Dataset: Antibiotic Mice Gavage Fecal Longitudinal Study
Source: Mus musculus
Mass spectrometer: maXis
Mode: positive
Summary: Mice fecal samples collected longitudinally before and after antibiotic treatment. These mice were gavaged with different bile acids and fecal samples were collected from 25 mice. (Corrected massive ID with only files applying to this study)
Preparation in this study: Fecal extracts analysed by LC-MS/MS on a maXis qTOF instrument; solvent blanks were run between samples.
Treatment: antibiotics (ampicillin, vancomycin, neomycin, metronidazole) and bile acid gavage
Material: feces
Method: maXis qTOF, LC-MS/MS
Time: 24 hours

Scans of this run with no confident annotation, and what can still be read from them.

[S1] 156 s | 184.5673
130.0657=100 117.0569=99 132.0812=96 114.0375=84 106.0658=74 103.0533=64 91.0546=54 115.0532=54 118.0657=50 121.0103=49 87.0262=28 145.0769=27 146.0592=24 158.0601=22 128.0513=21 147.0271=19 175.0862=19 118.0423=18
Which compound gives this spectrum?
No confident match or formula.

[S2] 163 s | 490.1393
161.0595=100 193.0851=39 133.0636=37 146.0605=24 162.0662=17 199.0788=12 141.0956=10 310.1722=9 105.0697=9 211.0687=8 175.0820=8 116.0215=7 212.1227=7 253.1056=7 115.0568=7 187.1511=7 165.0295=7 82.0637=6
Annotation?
Small ions: 105.0697 C8H9+.

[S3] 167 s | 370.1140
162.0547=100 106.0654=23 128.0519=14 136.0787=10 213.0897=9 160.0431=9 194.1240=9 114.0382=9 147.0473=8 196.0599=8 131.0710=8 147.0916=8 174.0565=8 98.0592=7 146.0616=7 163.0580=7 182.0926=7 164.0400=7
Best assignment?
Small ions: 147.0916 C9H11N2+, 131.0710 C6H11O3+, 106.0654 C7H8N+.

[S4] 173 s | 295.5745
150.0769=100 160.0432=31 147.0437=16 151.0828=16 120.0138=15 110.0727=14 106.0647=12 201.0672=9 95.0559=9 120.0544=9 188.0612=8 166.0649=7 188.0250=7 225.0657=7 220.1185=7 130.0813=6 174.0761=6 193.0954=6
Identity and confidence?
Unknown.

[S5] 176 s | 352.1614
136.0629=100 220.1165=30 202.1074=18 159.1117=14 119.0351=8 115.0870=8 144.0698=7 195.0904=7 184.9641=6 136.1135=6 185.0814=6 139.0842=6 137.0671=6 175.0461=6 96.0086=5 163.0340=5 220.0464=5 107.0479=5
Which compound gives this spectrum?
Likely formula C15H21N5O5 ([M+H]+, ion C15H22N5O5+). Confidence 1.00.
Structure candidates for C15H21N5O5 [M+H]+, most likely first: N-2-Hydroxycyclopentyladenosine, OCC1OC(n2cnc3c(NC4CCCC4O)ncnc32)C(O)C1O (0.11) | CC(C)CC(=O)Nc1ncnc2c1ncn2C1OC(CO)C(O)C1O (0.07) | CC(=CCNc1ncnc2[nH]cnc12)COC1OC(CO)C(O)C1O (0.04) | CCCCC(=O)Nc1ncnc2c1ncn2C1OC(CO)C(O)C1O (0.04) | something else (0.74)

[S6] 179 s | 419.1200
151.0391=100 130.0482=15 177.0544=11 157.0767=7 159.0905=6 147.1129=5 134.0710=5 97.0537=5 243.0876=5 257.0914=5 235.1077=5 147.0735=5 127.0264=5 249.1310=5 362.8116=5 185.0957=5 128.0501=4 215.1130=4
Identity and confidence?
Tentative formulas, best first: C19H23N4O3S2+ 0.14.

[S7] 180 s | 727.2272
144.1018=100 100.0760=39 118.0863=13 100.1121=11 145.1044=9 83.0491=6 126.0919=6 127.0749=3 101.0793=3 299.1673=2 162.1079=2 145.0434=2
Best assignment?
Small ions: 126.0919 C7H12NO+, 118.0863 C5H12NO2+, 100.1121 C6H14N+, 100.0760 C5H10NO+.

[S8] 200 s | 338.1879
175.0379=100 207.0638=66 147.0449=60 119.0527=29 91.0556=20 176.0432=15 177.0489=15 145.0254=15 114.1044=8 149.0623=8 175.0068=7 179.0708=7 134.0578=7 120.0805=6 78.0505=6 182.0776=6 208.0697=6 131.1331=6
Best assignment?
Small ions: 120.0805 C8H10N+.

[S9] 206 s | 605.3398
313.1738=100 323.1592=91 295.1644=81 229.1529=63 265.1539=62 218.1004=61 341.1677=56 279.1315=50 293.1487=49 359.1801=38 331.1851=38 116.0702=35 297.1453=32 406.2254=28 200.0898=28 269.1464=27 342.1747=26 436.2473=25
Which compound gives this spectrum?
Likely formula C27H48N4O11 ([M+H]+, ion C27H49N4O11+). Confidence 0.89.

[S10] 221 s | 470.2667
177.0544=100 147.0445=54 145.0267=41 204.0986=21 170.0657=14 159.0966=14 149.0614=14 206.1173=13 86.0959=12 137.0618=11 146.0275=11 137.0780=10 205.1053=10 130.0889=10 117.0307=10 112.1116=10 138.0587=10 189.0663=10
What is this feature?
Small ions: 112.1116 C7H14N+, 86.0959 C5H12N+.

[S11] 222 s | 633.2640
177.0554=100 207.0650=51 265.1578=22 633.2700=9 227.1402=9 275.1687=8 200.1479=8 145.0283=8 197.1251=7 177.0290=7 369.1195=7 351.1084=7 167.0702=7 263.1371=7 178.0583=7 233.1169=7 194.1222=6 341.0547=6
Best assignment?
Likely formula C31H40N2O12 ([M+H]+, ion C31H41N2O12+). A better scan would help confirm this. Confidence 0.90.

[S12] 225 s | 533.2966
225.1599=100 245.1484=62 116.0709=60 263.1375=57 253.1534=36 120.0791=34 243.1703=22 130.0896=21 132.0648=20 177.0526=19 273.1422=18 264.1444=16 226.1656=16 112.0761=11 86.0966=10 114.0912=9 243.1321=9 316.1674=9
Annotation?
Likely formula C27H40N4O7 ([M+H]+, ion C27H41N4O7+). Confidence 0.71.

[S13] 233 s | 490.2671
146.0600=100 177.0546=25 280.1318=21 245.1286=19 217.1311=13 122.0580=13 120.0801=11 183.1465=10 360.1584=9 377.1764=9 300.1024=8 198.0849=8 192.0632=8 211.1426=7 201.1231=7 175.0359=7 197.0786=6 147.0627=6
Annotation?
Likely formula C24H35N5O6 ([M+H]+, ion C24H36N5O6+). A better scan would help confirm this. Confidence 0.85.

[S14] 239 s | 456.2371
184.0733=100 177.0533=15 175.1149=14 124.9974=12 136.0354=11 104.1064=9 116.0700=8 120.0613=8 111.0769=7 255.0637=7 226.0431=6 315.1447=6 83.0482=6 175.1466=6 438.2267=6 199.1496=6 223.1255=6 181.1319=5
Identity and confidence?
Tentatively the lipid LPC 11:1;O2 (C19H38NO9P, [M+H]+). A better scan would help confirm this. Confidence 0.67.

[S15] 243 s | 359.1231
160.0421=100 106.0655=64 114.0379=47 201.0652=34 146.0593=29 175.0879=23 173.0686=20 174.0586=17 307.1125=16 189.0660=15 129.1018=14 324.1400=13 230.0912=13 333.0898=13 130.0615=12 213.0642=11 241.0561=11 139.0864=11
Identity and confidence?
Precursor loses C6H10O4 to 213.0642. Small ions: 106.0655 C7H8N+.

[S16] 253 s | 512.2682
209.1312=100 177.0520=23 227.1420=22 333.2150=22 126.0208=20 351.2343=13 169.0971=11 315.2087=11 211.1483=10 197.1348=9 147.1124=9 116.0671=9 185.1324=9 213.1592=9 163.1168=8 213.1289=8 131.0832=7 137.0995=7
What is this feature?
Tentative composition C26H42NO7S+. Likely class: Steroids and steroid derivatives. Confidence 0.52.

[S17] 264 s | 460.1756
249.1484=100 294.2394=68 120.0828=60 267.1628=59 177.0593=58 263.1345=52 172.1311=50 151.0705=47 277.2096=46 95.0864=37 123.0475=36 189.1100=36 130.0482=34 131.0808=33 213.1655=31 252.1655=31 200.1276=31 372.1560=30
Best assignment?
Small ions: 131.0808 C5H11N2O2+, 95.0864 C7H11+.

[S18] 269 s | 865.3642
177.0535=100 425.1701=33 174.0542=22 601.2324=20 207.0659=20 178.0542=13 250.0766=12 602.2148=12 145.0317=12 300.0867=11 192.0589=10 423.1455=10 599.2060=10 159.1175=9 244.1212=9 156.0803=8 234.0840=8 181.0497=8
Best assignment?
Likely formula C47H52N4O12 ([M+H]+, ion C47H53N4O12+). A better scan would help confirm this. Confidence 0.86.

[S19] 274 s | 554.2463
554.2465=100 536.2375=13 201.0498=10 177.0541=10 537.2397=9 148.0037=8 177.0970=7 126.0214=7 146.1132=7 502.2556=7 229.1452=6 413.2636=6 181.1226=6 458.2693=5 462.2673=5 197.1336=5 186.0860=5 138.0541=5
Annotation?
Tentative formulas, best first: C30H37FN3O4S+ 0.10. Precursor loses H2O to 536.2375.

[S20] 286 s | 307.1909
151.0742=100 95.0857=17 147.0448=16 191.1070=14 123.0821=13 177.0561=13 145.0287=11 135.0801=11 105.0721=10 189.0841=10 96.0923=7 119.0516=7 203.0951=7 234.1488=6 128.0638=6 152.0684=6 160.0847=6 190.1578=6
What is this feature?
Tentative composition C18H27O4+. Confidence 0.76.
Structure candidates for C18H26O4 [M+H]+, most likely first: 5'-Carboxy-gamma-chromanol, Cc1c(O)cc2c(c1C)OC(C)(CCCC(C)C(=O)O)CC2 (0.29) | something else (0.71)

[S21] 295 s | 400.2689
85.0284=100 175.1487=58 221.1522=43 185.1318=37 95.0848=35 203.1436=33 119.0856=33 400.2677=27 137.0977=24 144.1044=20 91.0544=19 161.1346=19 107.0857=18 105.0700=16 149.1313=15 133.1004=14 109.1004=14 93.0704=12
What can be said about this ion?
The ion is C21H38NO6+. A better scan would help confirm this. Confidence 0.95.

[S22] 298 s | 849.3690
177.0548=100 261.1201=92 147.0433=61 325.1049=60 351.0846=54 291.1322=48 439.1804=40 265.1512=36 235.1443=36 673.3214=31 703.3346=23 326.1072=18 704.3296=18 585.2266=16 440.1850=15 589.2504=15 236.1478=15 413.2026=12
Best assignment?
Likely formula C47H52N4O11 ([M+H]+, ion C47H53N4O11+). Confidence 0.75.

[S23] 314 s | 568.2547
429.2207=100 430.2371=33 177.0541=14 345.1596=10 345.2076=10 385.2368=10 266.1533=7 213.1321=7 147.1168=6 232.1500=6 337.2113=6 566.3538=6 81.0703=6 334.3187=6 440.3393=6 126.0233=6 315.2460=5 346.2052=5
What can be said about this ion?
The ion is C26H43NNaO9S+. Another ion of the same compound would help confirm this.

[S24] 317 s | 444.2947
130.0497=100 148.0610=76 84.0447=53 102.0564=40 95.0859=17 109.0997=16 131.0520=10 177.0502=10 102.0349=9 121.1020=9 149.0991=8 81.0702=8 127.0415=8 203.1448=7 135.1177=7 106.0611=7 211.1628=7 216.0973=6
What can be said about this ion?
[M+H]+ of C23H41NO7; a weak lead is 2-(17-carboxyheptadecanoylamino)pentanedioic acid, O=C(O)CCCCCCCCCCCCCCCCC(=O)NC(CCC(=O)O)C(=O)O or something close to it. Likely class: Carboxylic acids and derivatives. A better scan would help confirm this. Confidence 0.61.
Structure candidates for C23H41NO7 [M+H]+, most likely first: 2-(17-carboxyheptadecanoylamino)pentanedioic acid, O=C(O)CCCCCCCCCCCCCCCCC(=O)NC(CCC(=O)O)C(=O)O (0.61) | CC(C)(C)OC(=O)CCCCCCCCCCCCC(=O)NC(CCC(=O)O)C(=O)O (0.13) | something else (0.26)

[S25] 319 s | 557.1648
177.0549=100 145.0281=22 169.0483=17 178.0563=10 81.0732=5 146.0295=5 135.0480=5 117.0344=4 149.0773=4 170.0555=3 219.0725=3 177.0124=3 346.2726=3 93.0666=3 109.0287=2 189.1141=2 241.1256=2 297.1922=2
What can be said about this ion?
Tentative composition C28H29O12+. A better scan would help confirm this. Confidence 0.75.
